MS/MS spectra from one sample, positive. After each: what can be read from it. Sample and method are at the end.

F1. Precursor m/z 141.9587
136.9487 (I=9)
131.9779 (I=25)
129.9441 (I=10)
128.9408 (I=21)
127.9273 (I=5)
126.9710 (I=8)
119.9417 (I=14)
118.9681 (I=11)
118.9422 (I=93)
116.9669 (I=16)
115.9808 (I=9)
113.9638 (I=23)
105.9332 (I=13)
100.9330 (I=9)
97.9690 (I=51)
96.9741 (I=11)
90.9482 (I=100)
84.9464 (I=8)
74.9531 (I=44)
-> Reads as inorganic or metal-containing ion. This scan alone may not settle the call. It comes off at 14 s.

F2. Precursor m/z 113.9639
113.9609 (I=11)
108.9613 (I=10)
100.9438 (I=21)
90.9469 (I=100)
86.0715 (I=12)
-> Probably not a sample metabolite as such: iron adduct ion, FeC2H4NO+. It comes off at 15 s.

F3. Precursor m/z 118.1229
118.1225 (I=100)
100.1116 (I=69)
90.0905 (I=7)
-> Likely formula C6H15NO ([M+H]+, ion C6H16NO+). This scan alone may not settle the call. It comes off at 20 s.
Ranked candidates for C6H15NO [M+H]+: N,N-Diethylethanolamine, CCN(CC)CCO, p=0.33; 1-(dimethylamino)-2-methylpropan-1-ol, CC(C)C(O)N(C)C, p=0.03; something else, p=0.64

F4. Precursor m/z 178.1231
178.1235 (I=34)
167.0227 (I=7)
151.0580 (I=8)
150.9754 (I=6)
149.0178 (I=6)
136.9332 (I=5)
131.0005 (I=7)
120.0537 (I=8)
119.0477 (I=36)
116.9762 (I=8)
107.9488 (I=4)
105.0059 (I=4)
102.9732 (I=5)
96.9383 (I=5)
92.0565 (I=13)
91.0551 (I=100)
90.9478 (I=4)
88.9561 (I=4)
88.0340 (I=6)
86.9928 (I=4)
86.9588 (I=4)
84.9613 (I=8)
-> Composition C11H16NO+; not identified further. This scan alone may not settle the call. It comes off at 20 s.

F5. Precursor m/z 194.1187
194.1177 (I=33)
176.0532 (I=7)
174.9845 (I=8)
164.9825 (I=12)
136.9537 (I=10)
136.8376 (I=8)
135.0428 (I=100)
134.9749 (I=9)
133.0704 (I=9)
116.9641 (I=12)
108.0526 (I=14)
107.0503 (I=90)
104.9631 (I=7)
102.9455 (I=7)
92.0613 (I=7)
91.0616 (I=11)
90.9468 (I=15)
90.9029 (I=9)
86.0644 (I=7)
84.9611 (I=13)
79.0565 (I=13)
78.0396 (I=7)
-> Likely formula C11H15NO2 ([M+H]+, ion C11H16NO2+). It comes off at 20 s.

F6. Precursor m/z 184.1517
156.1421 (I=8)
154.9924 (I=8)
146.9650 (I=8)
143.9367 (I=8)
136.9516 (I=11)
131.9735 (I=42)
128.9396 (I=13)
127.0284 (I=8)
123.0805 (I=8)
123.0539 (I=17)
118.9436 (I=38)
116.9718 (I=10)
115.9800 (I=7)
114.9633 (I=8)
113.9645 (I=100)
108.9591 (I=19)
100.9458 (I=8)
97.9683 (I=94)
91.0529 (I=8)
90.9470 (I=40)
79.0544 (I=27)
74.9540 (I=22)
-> Reads as inorganic or metal-containing ion. It comes off at 29 s.

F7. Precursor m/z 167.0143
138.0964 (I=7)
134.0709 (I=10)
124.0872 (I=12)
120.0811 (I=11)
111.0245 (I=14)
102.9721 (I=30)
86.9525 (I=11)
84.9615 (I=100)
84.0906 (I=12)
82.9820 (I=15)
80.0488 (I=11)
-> Reads as inorganic or metal-containing ion. This scan alone may not settle the call. It comes off at 30 s.

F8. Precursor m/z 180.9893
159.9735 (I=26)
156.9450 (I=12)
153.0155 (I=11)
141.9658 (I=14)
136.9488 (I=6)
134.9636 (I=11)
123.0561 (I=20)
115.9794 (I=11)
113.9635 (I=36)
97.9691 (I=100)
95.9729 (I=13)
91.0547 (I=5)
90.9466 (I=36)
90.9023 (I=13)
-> Reads as inorganic or metal-containing ion. This scan alone may not settle the call. It comes off at 33 s.

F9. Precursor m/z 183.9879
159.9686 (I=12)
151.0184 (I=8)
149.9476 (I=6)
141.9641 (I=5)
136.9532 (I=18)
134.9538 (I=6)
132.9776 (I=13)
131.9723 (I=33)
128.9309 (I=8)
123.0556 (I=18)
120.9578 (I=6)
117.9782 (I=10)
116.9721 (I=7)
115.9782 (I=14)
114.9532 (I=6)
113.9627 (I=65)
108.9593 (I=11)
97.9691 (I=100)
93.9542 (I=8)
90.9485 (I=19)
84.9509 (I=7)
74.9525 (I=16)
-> Reads as inorganic or metal-containing ion. This scan alone may not settle the call. It comes off at 47 s.

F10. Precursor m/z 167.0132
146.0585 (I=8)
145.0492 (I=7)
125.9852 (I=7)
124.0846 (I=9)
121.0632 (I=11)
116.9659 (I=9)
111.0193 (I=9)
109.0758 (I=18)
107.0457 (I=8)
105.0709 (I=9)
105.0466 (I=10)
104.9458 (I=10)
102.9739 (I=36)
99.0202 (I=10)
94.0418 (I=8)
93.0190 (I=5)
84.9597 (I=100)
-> Reads as inorganic or metal-containing ion. This scan alone may not settle the call. It comes off at 59 s.

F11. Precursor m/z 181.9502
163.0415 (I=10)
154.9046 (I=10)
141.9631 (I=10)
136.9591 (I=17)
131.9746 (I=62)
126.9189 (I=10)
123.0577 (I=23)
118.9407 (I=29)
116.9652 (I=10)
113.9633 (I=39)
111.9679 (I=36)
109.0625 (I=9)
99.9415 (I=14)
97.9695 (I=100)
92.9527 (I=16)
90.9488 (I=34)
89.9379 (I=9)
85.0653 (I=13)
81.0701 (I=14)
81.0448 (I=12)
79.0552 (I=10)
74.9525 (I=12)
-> Reads as inorganic or metal-containing ion. This scan alone may not settle the call. It comes off at 65 s.

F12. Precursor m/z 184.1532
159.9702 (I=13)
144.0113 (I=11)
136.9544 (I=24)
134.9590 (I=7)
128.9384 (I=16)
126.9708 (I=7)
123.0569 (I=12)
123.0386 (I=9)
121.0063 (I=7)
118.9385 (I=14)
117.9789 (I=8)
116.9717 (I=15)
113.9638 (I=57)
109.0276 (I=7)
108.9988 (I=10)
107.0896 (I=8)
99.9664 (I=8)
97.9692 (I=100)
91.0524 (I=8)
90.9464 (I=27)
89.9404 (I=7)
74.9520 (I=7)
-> Reads as inorganic or metal-containing ion. This scan alone may not settle the call. It comes off at 65 s.

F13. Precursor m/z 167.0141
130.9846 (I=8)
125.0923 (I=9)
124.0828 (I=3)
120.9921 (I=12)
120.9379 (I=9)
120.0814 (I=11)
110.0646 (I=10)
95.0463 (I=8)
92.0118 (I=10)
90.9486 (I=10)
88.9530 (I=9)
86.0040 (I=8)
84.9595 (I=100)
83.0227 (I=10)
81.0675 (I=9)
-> Reads as inorganic or metal-containing ion. This scan alone may not settle the call. It comes off at 94 s.

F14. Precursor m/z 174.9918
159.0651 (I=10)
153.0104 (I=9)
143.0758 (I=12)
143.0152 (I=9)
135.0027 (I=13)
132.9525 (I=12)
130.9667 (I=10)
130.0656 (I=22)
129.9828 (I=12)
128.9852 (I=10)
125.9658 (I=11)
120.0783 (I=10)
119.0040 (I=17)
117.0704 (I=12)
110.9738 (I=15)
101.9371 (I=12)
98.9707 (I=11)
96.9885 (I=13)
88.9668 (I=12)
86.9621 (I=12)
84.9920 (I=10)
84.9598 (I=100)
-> Reads as inorganic or metal-containing ion. This scan alone may not settle the call. It comes off at 110 s.

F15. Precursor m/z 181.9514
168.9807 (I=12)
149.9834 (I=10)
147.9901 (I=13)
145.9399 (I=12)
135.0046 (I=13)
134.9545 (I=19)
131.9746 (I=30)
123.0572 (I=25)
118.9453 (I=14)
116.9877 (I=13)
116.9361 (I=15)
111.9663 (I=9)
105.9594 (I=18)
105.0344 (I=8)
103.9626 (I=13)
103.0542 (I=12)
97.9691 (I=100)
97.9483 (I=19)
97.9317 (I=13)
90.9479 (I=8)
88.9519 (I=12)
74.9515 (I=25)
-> Reads as inorganic or metal-containing ion. This scan alone may not settle the call. It comes off at 111 s.

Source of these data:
Acquired on: maXis
Run type: blank
Dataset: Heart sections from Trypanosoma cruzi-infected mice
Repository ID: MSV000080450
